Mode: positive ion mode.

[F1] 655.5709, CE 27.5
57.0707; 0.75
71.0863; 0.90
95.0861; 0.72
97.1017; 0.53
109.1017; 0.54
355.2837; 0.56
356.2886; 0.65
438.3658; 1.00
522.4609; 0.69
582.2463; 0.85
Tentative composition C39H76NO6+. Likely class: Glycerolipids. What was isolated is the M+1 isotope of that ion. RT 820 s.

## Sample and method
Sample origin: Homo sapiens
MS platform: Thermo Q Exactive Orbitrap
Study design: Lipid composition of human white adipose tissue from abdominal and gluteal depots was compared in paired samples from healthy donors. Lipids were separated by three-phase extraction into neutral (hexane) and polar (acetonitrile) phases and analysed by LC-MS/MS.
Clinical group: healthy
Extract: hexane phase (neutral lipids)
Material: adipose tissue
This injection: extraction phase: HEX; sample source: Gluteal WAT
Dataset: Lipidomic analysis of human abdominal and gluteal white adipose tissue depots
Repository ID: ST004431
